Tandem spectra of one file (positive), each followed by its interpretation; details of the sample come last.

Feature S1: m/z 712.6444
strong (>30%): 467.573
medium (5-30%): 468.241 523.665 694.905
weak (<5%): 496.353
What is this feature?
Tentative composition C43H86NO6+. RT = 4056 s

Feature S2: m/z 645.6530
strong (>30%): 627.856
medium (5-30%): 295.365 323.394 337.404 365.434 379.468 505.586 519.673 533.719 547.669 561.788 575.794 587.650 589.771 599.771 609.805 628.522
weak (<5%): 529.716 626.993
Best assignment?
Reads as inorganic or metal-containing ion. Estimated probability 0.65. RT = 4061 s

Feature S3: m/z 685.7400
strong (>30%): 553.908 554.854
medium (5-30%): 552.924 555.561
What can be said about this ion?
Reads as inorganic or metal-containing ion. Estimated probability 0.65. RT = 4070 s

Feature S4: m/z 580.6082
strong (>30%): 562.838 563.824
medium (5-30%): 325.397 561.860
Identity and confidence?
Reads as inorganic or metal-containing ion. Estimated probability 0.65. RT = 4073 s

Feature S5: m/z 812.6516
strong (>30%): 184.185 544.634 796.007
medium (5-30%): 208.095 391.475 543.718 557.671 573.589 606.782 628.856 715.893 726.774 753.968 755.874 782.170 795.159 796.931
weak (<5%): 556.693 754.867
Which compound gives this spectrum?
Tentative composition C47H91NO7P+. This scan alone may not settle the call. Much of the strong signal is not assigned to this ion. RT = 4076 s

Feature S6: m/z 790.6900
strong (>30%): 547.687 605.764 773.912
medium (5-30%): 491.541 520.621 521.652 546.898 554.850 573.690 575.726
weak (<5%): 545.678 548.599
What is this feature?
Ion formula C49H92NO6+; adduct and structure open. This scan alone may not settle the call. RT = 4079 s

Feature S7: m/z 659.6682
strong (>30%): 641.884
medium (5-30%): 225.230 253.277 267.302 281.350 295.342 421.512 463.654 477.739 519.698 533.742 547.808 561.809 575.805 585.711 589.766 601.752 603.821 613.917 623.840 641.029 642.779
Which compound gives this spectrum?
Reads as inorganic or metal-containing ion. Estimated probability 0.65. RT = 4083 s

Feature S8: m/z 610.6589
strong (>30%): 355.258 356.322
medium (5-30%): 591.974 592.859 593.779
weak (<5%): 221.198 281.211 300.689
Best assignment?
Reads as siloxane background ion. This scan alone may not settle the call. Estimated probability 0.93. RT = 4086 s

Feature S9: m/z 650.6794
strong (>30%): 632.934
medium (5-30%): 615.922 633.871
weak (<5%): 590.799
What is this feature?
Tentative composition C43H88NO2+. This scan alone may not settle the call. RT = 4087 s

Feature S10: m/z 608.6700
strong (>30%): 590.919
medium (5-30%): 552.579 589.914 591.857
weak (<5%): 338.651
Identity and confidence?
Tentative composition C41H86NO+. This scan alone may not settle the call. RT = 4090 s

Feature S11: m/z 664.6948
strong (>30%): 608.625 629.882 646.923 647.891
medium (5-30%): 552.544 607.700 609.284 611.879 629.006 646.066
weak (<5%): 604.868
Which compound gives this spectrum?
Reads as inorganic or metal-containing ion. Estimated probability 0.65. RT = 4090 s

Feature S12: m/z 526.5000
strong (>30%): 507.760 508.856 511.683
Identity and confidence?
Reads as inorganic or metal-containing ion. This scan alone may not settle the call. Estimated probability 0.78. RT = 4093 s

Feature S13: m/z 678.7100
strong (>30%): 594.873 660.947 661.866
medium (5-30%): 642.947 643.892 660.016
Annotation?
Reads as inorganic or metal-containing ion. This scan alone may not settle the call. Estimated probability 0.78. RT = 4094 s

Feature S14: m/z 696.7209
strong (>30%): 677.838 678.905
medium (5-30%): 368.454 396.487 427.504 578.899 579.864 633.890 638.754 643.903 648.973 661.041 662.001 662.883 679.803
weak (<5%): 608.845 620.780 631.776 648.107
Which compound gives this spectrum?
Reads as inorganic or metal-containing ion. Estimated probability 0.65. RT = 4098 s

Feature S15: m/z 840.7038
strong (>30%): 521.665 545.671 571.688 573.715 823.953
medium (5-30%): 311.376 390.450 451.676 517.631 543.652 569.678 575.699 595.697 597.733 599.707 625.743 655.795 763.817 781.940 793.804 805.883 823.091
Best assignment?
Tentative composition C53H94NO6+. This scan alone may not settle the call. RT = 4101 s

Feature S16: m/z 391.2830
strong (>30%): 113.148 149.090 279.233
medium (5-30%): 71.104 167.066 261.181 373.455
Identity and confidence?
Reads as siloxane background ion. This scan alone may not settle the call. Estimated probability 0.93. RT = 4103 s

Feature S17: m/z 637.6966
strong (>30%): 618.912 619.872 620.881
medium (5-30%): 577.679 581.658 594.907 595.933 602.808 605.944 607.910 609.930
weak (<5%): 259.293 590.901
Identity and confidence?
Reads as inorganic or metal-containing ion. Estimated probability 0.65. RT = 4107 s

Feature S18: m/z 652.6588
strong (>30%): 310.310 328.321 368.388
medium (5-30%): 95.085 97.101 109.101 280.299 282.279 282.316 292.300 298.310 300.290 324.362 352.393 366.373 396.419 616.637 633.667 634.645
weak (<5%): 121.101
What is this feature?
Likely the lipid Cer 42:0;O2 (C42H85NO3, [M+H]+). Estimated probability 0.83. RT = 4109 s.
Peak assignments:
- 95.085 C7H11+
- 97.101 C7H13+
- 109.101 C8H13+
- 121.101 C9H13+
- 280.299 C19H38N+
- 282.279 C18H36NO+
- 282.316 C19H40N+
- 292.300 C20H38N+
- 298.310 C19H40NO+
- 300.290 C18H38NO2+
- 310.310 C20H40NO+
- 324.362 C22H46N+
- 328.321 C20H42NO2+
- 352.393 C24H50N+
- 366.373 C24H48NO+
- 368.388 C24H50NO+
- 396.419 C26H54NO+
- 616.637 C42H82NO+

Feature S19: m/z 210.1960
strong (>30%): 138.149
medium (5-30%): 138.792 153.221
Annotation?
Ion formula C12H24N3+; adduct and structure open. This scan alone may not settle the call. Much of the strong signal is not assigned to this ion. RT = 4112 s

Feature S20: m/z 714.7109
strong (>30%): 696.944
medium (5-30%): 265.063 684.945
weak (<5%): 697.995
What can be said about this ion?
Ion formula C48H92NO2+; adduct and structure open. This scan alone may not settle the call. Much of the strong signal is not assigned to this ion. RT = 4116 s

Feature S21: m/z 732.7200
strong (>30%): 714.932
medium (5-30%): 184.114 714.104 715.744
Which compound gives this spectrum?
Tentative composition C48H94NO3+. This ion alone may not settle the call. RT = 4116 s

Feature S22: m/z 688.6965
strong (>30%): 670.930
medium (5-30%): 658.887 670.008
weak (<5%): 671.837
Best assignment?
Ion formula C46H90NO2+; adduct and structure open. This scan alone may not settle the call. Much of the strong signal is not assigned to this ion. RT = 4120 s

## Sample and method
Organism: Homo sapiens
Acquired on: LTQ Orbitrap Velos
Preparation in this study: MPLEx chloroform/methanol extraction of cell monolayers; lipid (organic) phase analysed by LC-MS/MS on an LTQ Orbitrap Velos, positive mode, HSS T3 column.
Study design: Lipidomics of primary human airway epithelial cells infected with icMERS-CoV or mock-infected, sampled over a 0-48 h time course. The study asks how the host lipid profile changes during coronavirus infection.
Run details: material: primary human airway epithelial cells; time: 48 h; treatment: icMERS-CoV infection; method: lipidomics LC-MS/MS positive mode, HSS T3 column, LTQ Orbitrap Velos
Dataset: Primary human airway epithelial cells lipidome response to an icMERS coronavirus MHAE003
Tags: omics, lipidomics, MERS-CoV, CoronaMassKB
